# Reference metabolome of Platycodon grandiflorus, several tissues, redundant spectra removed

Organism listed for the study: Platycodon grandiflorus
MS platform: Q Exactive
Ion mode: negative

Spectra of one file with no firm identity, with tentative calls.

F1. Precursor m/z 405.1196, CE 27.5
59.0139	22	C2H3O2-
69.0346	59	C4H5O-
97.0296	38	C5H5O2-
107.0140	45
125.0246	77	C6H5O3-
135.0090	20
151.0039	76
242.0587	100	C14H10O4-•
243.0658	34
405.1202	41	C20H21O9- precursor
-> [M-H]- of C20H22O9; a weak lead is trichocarpin, O=C(OCc1ccccc1)c1cc(O)ccc1OC1OC(CO)C(O)C(O)C1O or something close to it. Confidence 0.52.
Chance of each structure for C20H22O9 [M-H]-: trichocarpin, O=C(OCc1ccccc1)c1cc(O)ccc1OC1OC(CO)C(O)C(O)C1O, p=52%; not listed, p=48%

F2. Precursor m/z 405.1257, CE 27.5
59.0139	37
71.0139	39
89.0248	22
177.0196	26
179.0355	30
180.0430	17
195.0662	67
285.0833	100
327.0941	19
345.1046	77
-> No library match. No formula scored well. Neutral losses: C2H4O2 to 345.1046. Small ions: 89.0248 C3H5O3-, 71.0139 C3H3O2-, 59.0139 C2H3O2-. Commonly read as 89.0248 (lactate), though other structures fit.

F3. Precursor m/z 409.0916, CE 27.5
148.0170	20
153.0562	24	C8H9O3-
163.0405	32	C9H7O3-
181.0509	45	C9H9O4-
211.0616	100	C10H11O5-
212.0643	5
243.0367	5	C6H11O10-
391.0450	5
-> Ion C16H22ClO10-, likely [M+Cl]- of C16H22O10; structure open. Confidence 0.80.

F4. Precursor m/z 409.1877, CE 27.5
57.0345	5	C3H5O-
59.0139	30	C2H3O2-
147.0818	12	C10H11O-
163.1134	5	C11H15O-
177.1289	5	C12H17O-
187.1132	16	C13H15O-
189.0925	5	C12H13O2-
203.1077	6	C13H15O2-
205.1236	100	C13H17O2-
206.1270	9
-> Ion formula probably C21H29O8-. Confidence 0.80.

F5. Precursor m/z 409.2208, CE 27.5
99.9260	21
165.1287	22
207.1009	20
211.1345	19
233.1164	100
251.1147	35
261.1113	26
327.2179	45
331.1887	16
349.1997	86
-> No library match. No formula scored well. Neutral losses: C2H4O2 to 349.1997. Small ions: 165.1287 C11H17O-.

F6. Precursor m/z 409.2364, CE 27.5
78.9592	82	O3P-
96.9699	7	H2O4P-
152.9961	100	C3H6O5P-
409.2349	9	C19H38O7P- precursor
-> Probably LPA 16:0, C19H39O7P, as [M-H]-. Confidence 0.84.

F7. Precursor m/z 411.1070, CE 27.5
59.0139	96	C2H3O2-
71.0139	100	C3H3O2-
85.0296	24	C4H5O2-
89.0244	64	C3H5O3-
101.0246	45	C4H5O3-
113.0246	27	C5H5O3-
119.0353	27	C4H7O4-
130.0872	50
222.0382	45
351.0592	96
-> Ion formula probably C16H24ClO10-. Confidence 0.60.
Chance of each structure for C16H24O10 [M+Cl]-: CC12CC3(O)OC(O1)C1(CO)C3CC21OC1OC(CO)C(O)C(O)C1O, p=31%; not listed, p=69%

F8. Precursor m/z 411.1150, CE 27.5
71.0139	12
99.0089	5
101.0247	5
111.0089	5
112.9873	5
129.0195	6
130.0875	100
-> Ion formula probably C15H23O13-. Much of the strong signal is not assigned to this ion.

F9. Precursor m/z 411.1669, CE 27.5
59.0139	100	C2H3O2-
71.0139	73	C3H3O2-
89.0246	64	C3H5O3-
101.0245	47	C4H5O3-
113.0247	26	C5H5O3-
119.0350	30	C4H7O4-
161.0357	98
231.1029	27	C14H15O3-
232.0978	22
411.1660	23	C20H27O9- precursor
-> Ion formula probably C20H27O9-. Confidence 0.57.

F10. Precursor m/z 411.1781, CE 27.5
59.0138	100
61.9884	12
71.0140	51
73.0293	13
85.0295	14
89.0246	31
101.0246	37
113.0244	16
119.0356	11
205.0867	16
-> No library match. Formula candidates: C19H27N2O8- (74% of fragment height). Small ions: 119.0356 C4H7O4-, 113.0244 C5H5O3-, 101.0246 C4H5O3-, 89.0246 C3H5O3-, 85.0295 C4H5O2-, 73.0293 C3H5O2-, 71.0140 C3H3O2-, 59.0138 C2H3O2-. Commonly read as 113.0244 (hexuronic acid or hexose fragment), 89.0246 (lactate), though other structures fit.

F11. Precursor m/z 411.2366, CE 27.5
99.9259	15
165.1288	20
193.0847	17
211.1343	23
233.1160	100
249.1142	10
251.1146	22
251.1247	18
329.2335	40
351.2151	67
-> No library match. No formula scored well. Neutral losses: C2H4O2 to 351.2151. Small ions: 165.1288 C11H17O-.

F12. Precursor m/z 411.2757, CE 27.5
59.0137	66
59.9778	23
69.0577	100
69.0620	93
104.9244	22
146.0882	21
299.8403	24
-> Ion formula probably C23H39O6-. Much of the strong signal is not assigned to this ion.

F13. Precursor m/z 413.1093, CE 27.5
59.0138	26	C2H3O2-
104.0268	7
119.0505	81	C8H7O-
148.0169	9
163.0404	88	C9H7O3-
176.0117	85
191.0353	100	C10H7O4-
192.0382	6
367.1615	7
413.1090	9	C18H21O11- precursor
-> [M+CH3COO]- of C16H18O9; probably Scopolin, COc1cc2ccc(=O)oc2cc1OC1OC(CO)C(O)C(O)C1O or a near isomer. Confidence 0.84.
Chance of each structure for C16H18O9 [M+CH3COO]-: Scopolin, COc1cc2ccc(=O)oc2cc1OC1OC(CO)C(O)C(O)C1O, p=34%; Magnolioside, COc1cc2oc(=O)ccc2cc1OC1OC(CO)C(O)C(O)C1O, p=7%; not listed, p=59%

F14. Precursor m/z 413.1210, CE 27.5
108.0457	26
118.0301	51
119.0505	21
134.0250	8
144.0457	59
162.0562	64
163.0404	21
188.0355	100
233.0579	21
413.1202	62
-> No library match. Formula candidates: C17H21N2O10- (91% of fragment height). The first would be C17H22N2O10 as [M-H]-. Assuming C17H21N2O10-: fragments: 233.0579 C11H9N2O4-, 188.0355 C10H6NO3-, 163.0404 C9H7O3-, 162.0562 C9H8NO2-, 144.0457 C9H6NO-, 134.0250 C7H4NO2-, 119.0505 C8H7O-, 118.0301 C7H4NO-, 108.0457 C6H6NO-. Neutral losses: C6H12O6 to 233.0579.

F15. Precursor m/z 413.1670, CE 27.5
59.0138	44	C2H3O2-
71.0139	68	C3H3O2-
101.0245	52	C4H5O3-
113.0246	28	C5H5O3-
161.0459	32	C6H9O5-
208.9770	39
250.9877	42
251.1136	61	C10H19O7-
353.0192	100
413.1664	60	C16H29O12- precursor
-> Ion C16H29O12-, likely [M-H]- of C16H30O12; structure open. Confidence 0.97.

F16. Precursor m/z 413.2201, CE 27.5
113.0359	9	C4H5N2O2-
141.0673	100	C6H9N2O2-
167.0464	7	C7H7N2O3-
214.0750	23	C12H10N2O2-•
215.0826	15	C12H11N2O2-
243.1508	5	C15H19N2O-
246.1248	6	C13H16N3O2-
271.1457	34	C16H19N2O2-
369.2303	8	C21H29N4O2- loss of CO2
413.2197	28	C22H29N4O4- precursor
-> Ion formula probably C22H29N4O4-. Confidence 0.86.

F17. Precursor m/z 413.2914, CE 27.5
59.0139	100	C2H3O2-
69.0468	18
69.0508	59
177.0227	7
303.7872	7
-> Ion C23H41O6-, likely [M-H]- of C23H42O6; structure open. Confidence 0.71.

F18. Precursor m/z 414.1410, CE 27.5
59.0138	57	C2H3O2-
69.0211	28
69.0254	56
71.0138	31	C3H3O2-
88.0406	81	C3H6NO2-
89.0247	26	C3H5O3-
176.0118	19
191.0354	19	C10H7O4-
192.0388	18
380.1829	100
-> Ion formula probably C18H24NO10-. Confidence 0.83.

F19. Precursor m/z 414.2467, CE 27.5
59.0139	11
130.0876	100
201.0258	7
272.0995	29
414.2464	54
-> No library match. No formula scored well. Small ions: 130.0876 C6H12NO2-, 59.0139 C2H3O2-.

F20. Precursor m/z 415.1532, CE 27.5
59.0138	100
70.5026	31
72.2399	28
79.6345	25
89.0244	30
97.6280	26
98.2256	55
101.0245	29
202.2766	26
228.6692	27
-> Ion C20H28ClO7-, likely [M+Cl]- of C20H28O7; structure open. Much of the strong signal is not assigned to this ion.

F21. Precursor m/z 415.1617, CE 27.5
146.0375	60	C9H6O2-•
161.0609	19	C10H9O2-
164.0481	42	C9H8O3-•
179.0716	100	C10H11O3-
180.0748	6
-> [M-H]- of C19H28O10; a weak lead is COc1cc(C=CCO)ccc1OC(CO)COC1OC(CO)C(O)C(O)C1O or something close to it. Confidence 0.52.
Chance of each structure for C19H28O10 [M-H]-: COc1cc(C=CCO)ccc1OC(CO)COC1OC(CO)C(O)C(O)C1O, p=32%; not listed, p=68%

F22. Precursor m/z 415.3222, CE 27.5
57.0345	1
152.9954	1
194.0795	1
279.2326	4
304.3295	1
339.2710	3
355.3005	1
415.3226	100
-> The ion is C27H43O3-.

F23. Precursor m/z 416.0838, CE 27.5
59.0139	5	C2H3O2-
61.9884	14
71.0138	5	C3H3O2-
85.0295	7	C4H5O2-
93.0349	5	C6H5O-
181.0505	11	C9H9O4-
191.0564	100	C7H11O6-
192.0599	5
255.0876	12	C12H15O6-
353.0883	7
-> Ion formula probably C16H18NO12-. Confidence 0.78.

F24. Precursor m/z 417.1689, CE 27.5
59.0138	100	C2H3O2-
71.0140	76	C3H3O2-
89.0246	61	C3H5O3-
106.9190	52
228.9749	53
323.3399	59
-> Ion formula probably C20H30ClO7-. Confidence 0.70.

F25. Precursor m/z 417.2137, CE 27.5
59.0139	100	C2H3O2-
-> Ion formula probably C20H33O9-. Confidence 0.66.

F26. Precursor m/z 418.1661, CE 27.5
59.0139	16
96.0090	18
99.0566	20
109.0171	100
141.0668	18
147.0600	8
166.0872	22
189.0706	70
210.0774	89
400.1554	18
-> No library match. Formula candidates: C17H28N3O7S- (83% of fragment height). Neutral losses: H2O to 400.1554. Small ions: 141.0668 C6H9N2O2-, 99.0566 C4H7N2O-, 96.0090 C4H2NO2-, 59.0139 C2H3O2-.

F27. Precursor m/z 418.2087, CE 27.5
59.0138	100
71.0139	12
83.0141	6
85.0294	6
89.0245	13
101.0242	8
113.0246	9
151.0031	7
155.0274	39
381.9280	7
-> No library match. No formula scored well. Small ions: 113.0246 C5H5O3-, 101.0242 C4H5O3-, 89.0245 C3H5O3-, 85.0294 C4H5O2-, 83.0141 C4H3O2-, 71.0139 C3H3O2-, 59.0138 C2H3O2-.

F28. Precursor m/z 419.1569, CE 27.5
59.0139	100	C2H3O2-
134.0377	27	C8H6O2-•
148.0169	5
149.0611	57	C9H9O2-
154.9810	6
155.9889	6
163.0406	5	C9H7O3-
181.0515	7	C9H9O4-
197.0823	26	C10H13O4-
211.0616	19	C10H11O5-
-> Ion C18H27O11-, likely [M+CH3COO]- of C16H24O9; structure open. Confidence 0.83.
Chance of each structure for C16H24O9 [M+CH3COO]-: COc1cc(C(O)CCO)ccc1OC1OC(CO)C(O)C(O)C1O (in silico), p=15%; not listed, p=85%

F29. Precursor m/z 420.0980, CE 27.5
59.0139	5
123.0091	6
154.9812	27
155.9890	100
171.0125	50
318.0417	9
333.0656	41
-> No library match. Formula candidates: C16H22NO10S- (87% of fragment height). Small ions: 59.0139 C2H3O2-.

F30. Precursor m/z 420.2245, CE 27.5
59.0139	100	C2H3O2-
71.0139	16	C3H3O2-
73.0294	7	C3H5O2-
85.0297	12	C4H5O2-
101.0244	19	C4H5O3-
113.0244	8	C5H5O3-
118.8658	8
157.0239	15
161.0458	7	C6H9O5-
335.2071	11
-> Ion formula probably C19H34NO9-. Confidence 0.61.

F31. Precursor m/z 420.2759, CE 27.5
121.0297	100	C7H5O2-
127.8704	10
159.8603	18
420.2764	55	C24H38NO5- precursor
-> Ion formula probably C24H38NO5-. Confidence 0.71.

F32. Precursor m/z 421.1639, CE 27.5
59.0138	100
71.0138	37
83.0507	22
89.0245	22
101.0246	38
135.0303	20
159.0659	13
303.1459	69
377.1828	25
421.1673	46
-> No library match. No formula scored well. Small ions: 101.0246 C4H5O3-, 89.0245 C3H5O3-, 83.0507 C5H7O-, 71.0138 C3H3O2-, 59.0138 C2H3O2-. Commonly read as 89.0245 (lactate), though other structures fit.

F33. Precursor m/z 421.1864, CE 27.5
59.0139	100	C2H3O2-
71.0138	7	C3H3O2-
85.0295	5	C4H5O2-
89.0398	65	C7H5-
127.0768	4	C7H11O2-
217.1233	14	C14H17O2-
235.1341	12	C14H19O3-
277.1455	5	C16H21O4-
-> Ion formula probably C22H29O8-. Confidence 0.79.

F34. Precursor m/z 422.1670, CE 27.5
59.0139	100	C2H3O2-
68.9773	30
71.0139	47	C3H3O2-
89.0246	42	C3H5O3-
101.0246	31	C4H5O3-
149.0458	31	C5H9O5-
150.0325	25	C8H6O3-•
165.0560	29	C9H9O3-
243.1233	19
379.1604	27
-> Ion formula probably C17H28NO11-. Confidence 0.78.
